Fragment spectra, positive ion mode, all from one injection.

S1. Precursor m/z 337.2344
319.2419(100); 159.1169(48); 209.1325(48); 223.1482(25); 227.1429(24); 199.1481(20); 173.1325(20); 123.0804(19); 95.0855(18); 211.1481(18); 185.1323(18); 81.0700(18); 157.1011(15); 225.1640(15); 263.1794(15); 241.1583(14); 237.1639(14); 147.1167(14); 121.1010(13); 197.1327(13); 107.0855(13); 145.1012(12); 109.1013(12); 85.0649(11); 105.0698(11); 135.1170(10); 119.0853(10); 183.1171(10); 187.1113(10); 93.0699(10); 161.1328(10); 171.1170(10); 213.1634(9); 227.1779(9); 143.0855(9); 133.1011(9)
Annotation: Tentative composition C18H34NaO4+. The call may need more than this one scan. It comes off at 4.5 min.
Peak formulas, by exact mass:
213.1634 C16H21+
199.1481 C15H19+
185.1323 C14H17+
173.1325 C13H17+
171.1170 C13H15+
161.1328 C12H17+
159.1169 C12H15+
157.1011 C12H13+
147.1167 C11H15+
145.1012 C11H13+
143.0855 C11H11+
135.1170 C10H15+
133.1011 C10H13+
123.0804 C8H11O+
121.1010 C9H13+
119.0853 C9H11+
109.1013 C8H13+
107.0855 C8H11+
105.0698 C8H9+
95.0855 C7H11+
93.0699 C7H9+
85.0649 C5H9O+
81.0700 C6H9+

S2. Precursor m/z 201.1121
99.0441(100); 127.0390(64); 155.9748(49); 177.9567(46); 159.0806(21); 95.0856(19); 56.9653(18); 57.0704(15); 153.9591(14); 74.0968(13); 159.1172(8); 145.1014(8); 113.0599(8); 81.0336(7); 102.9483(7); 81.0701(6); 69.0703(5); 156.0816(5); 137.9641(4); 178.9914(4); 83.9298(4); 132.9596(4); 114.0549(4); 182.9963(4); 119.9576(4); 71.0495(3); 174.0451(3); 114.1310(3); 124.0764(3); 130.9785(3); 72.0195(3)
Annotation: C10H17O4+; most likely C10H16O4 as [M+H]+. No structure assigned. It comes off at 4.4 min.
Peak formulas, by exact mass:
127.0390 C6H7O3+ (C4H10O lost)
113.0599 C6H9O2+ (C4H8O2 lost)
99.0441 C5H7O2+
95.0856 C7H11+
81.0701 C6H9+
81.0336 C5H5O+
69.0703 C5H9+
57.0704 C4H9+

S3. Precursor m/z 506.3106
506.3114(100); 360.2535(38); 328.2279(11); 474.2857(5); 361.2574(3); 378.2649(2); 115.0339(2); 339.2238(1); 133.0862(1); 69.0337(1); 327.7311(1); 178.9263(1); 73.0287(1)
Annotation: C28H44NO7+; most likely C28H43NO7 as [M+H]+. No structure assigned. It comes off at 4.5 min.
Peak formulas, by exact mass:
506.3114 C28H44NO7+ (precursor)
474.2857 C27H40NO6+ (CH4O lost)
378.2649 C22H36NO4+
360.2535 C22H34NO3+
328.2279 C21H30NO2+

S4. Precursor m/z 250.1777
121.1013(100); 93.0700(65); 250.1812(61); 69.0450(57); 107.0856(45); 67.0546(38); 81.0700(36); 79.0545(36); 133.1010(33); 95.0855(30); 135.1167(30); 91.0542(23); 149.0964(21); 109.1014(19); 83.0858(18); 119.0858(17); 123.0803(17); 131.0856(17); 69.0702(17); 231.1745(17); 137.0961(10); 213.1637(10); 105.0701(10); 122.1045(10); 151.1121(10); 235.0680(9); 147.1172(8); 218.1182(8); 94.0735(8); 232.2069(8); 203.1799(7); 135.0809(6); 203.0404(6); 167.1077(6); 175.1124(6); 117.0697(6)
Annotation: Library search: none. Formula: undetermined. Small ions: 109.1014 C8H13+, 95.0855 C7H11+, 83.0858 C6H11+, 81.0700 C6H9+, 69.0702 C5H9+, 67.0546 C5H7+. It comes off at 4.4 min.

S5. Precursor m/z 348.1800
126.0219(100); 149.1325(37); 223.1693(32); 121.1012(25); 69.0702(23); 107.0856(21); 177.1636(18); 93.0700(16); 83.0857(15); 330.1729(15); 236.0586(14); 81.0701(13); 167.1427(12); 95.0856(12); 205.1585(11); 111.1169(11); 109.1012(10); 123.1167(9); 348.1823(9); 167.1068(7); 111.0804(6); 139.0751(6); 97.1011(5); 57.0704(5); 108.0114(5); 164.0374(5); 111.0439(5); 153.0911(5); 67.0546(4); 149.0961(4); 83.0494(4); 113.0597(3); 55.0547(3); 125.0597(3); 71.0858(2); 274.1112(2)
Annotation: Tentative composition C19H26NO5+. The call may need more than this one scan. It comes off at 4.5 min.
Peak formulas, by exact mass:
348.1823 C19H26NO5+ (precursor)
223.1693 C14H23O2+
205.1585 C14H21O+
177.1636 C13H21+
167.1427 C11H19O+
167.1068 C10H15O2+
153.0911 C9H13O2+
149.1325 C11H17+
139.0751 C8H11O2+
123.1167 C9H15+
121.1012 C9H13+
111.1169 C8H15+
111.0804 C7H11O+
111.0439 C6H7O2+
109.1012 C8H13+
107.0856 C8H11+
97.1011 C7H13+
95.0856 C7H11+
93.0700 C7H9+
83.0857 C6H11+
81.0701 C6H9+
69.0702 C5H9+
67.0546 C5H7+
57.0704 C4H9+

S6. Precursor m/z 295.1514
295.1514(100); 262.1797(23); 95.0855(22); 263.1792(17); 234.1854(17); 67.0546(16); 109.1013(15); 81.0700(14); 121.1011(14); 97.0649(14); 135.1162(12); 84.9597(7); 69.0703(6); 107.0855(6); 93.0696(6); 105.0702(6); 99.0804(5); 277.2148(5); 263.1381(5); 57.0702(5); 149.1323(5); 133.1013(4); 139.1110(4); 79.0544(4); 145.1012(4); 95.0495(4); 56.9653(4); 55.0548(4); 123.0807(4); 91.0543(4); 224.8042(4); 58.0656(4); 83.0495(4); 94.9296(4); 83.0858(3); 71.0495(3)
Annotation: Ion formula C14H24NaO5+; adduct and structure open. This ion alone may not settle the call. It comes off at 4.3 min.
Peak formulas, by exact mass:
295.1514 C14H24NaO5+ (precursor)
149.1323 C11H17+
145.1012 C11H13+
139.1110 C9H15O+
135.1162 C10H15+
133.1013 C10H13+
123.0807 C8H11O+
121.1011 C9H13+
109.1013 C8H13+
107.0855 C8H11+
105.0702 C8H9+
99.0804 C6H11O+
97.0649 C6H9O+
95.0855 C7H11+
95.0495 C6H7O+
93.0696 C7H9+
91.0543 C7H7+
83.0858 C6H11+
83.0495 C5H7O+
81.0700 C6H9+
79.0544 C6H7+
71.0495 C4H7O+
69.0703 C5H9+
67.0546 C5H7+
57.0702 C4H9+
55.0548 C4H7+

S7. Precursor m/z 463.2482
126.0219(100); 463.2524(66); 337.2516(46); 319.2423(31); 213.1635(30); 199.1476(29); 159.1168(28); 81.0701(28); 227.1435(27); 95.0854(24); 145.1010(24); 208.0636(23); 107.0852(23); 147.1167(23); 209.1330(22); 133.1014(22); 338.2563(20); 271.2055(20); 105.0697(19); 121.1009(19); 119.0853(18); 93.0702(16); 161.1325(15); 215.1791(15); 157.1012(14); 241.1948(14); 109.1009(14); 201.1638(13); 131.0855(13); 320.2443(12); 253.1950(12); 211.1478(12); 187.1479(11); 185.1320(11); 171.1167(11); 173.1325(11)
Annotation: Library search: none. Formula: undetermined. Small ions: 173.1325 C13H17+, 171.1167 C13H15+, 161.1325 C12H17+, 159.1168 C12H15+, 157.1012 C12H13+, 147.1167 C11H15+, 145.1010 C11H13+, 133.1014 C10H13+, 131.0855 C10H11+, 121.1009 C9H13+, 119.0853 C9H11+, 109.1009 C8H13+, 107.0852 C8H11+, 105.0697 C8H9+, 95.0854 C7H11+, 93.0702 C7H9+, 81.0701 C6H9+. It comes off at 4.5 min.

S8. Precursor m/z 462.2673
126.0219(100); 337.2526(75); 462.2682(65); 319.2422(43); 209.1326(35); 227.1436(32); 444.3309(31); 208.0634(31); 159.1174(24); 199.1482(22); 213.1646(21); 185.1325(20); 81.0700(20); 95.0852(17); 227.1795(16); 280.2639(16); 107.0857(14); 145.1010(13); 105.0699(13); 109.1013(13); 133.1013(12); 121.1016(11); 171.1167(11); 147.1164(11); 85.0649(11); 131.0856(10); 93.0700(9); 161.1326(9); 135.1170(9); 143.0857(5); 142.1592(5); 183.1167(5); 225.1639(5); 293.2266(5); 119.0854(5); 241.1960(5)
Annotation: Tentative composition C26H40NO4S+. It comes off at 4.4 min.
Peak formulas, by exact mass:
462.2682 C26H40NO4S+ (precursor)
337.2526 C24H33O+
319.2422 C24H31+
293.2266 C22H29+
280.2639 C18H34NO+
241.1960 C18H25+
227.1795 C17H23+
227.1436 C16H19O+
225.1639 C17H21+
213.1646 C16H21+
209.1326 C16H17+
208.0634 C7H14NO4S+
199.1482 C15H19+
185.1325 C14H17+
183.1167 C14H15+
171.1167 C13H15+
161.1326 C12H17+
159.1174 C12H15+
147.1164 C11H15+
145.1010 C11H13+
143.0857 C11H11+
142.1592 C9H20N+
135.1170 C10H15+
133.1013 C10H13+
131.0856 C10H11+
126.0219 C2H8NO3S+
121.1016 C9H13+
119.0854 C9H11+
109.1013 C8H13+
107.0857 C8H11+
105.0699 C8H9+
95.0852 C7H11+
93.0700 C7H9+
85.0649 C5H9O+
81.0700 C6H9+

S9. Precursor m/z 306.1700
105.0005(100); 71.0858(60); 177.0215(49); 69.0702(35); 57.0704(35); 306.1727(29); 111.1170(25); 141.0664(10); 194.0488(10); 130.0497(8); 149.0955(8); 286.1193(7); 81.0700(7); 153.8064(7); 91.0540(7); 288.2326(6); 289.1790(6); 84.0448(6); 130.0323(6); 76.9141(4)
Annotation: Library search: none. Formula: undetermined. Small ions: 141.0664 C6H9N2O2+, 130.0497 C5H8NO3+, 111.1170 C8H15+, 91.0540 C7H7+, 84.0448 C4H6NO+, 81.0700 C6H9+, 71.0858 C5H11+, 69.0702 C5H9+, 57.0704 C4H9+. It comes off at 4.4 min.

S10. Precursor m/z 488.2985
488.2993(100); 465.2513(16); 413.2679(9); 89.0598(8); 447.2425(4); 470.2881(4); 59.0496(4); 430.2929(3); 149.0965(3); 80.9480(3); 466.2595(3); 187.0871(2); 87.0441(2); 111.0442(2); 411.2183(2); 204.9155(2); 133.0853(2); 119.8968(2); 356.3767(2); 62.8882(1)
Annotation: C26H43NNaO6+; most likely C26H43NO6 as [M+Na]+. No structure assigned. It comes off at 4.5 min.

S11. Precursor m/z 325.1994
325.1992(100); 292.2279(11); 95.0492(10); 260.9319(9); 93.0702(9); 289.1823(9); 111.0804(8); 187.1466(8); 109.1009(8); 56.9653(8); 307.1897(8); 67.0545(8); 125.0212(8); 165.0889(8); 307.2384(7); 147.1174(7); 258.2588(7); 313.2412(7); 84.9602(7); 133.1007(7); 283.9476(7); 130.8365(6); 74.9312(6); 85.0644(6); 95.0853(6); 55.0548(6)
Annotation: Tentative composition C18H29O5+. The call may need more than this one scan. It comes off at 4.5 min.

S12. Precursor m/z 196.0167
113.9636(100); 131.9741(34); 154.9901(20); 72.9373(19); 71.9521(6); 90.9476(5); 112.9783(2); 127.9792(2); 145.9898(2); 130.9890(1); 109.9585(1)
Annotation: Likely inorganic or metal-containing ion. It comes off at 4.5 min.

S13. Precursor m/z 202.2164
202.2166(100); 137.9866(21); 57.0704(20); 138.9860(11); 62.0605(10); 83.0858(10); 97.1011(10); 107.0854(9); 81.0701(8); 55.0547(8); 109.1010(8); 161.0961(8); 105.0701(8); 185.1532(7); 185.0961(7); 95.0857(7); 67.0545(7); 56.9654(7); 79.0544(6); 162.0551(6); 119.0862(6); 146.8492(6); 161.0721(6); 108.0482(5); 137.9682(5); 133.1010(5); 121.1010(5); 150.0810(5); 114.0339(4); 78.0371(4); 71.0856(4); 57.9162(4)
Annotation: Tentative composition C12H28NO+. It comes off at 4.4 min.

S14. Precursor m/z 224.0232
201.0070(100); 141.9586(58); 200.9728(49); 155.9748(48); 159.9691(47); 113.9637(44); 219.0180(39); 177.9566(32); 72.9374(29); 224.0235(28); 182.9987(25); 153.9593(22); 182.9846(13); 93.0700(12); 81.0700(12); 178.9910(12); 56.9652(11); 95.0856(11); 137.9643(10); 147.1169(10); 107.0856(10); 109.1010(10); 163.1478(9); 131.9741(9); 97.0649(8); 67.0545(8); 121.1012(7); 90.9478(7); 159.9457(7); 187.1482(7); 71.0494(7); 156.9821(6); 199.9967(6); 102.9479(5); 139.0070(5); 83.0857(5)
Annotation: Likely inorganic or metal-containing ion. This scan alone may not settle the call. It comes off at 4.4 min.

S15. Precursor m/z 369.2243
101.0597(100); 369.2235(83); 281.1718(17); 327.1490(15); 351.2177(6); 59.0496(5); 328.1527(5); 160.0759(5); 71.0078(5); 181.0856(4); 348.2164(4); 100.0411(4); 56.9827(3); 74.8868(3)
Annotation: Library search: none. Formula: undetermined. Small ions: 101.0597 C5H9O2+, 59.0496 C3H7O+. It comes off at 4.3 min.

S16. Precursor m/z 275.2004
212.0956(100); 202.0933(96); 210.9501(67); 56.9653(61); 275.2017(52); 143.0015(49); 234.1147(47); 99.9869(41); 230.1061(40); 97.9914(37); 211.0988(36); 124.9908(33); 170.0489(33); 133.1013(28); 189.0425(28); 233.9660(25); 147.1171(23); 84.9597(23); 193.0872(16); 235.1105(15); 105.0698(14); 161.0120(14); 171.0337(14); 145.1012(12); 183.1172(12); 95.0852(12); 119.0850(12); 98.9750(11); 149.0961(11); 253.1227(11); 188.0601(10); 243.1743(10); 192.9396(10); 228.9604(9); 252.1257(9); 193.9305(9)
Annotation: Ion formula C18H27O2+; adduct and structure open. This ion alone may not settle the call. Much of the strong signal is not assigned to this ion. It comes off at 4.3 min.

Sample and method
Source: Mus musculus
Mass spectrometer: Q Exactive
Preparation in this study: Serum extracted with methanol-water (4:1), with sulfonamide internal standards; reverse-phase C18 LC, Q Exactive, positive electrospray.
Treatment: sleep deprivation
Strain: C57BL/6N
Method: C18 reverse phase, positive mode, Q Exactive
Extract: methanol-water (4:1)
Material: serum
Study: ONR Primary - plasma
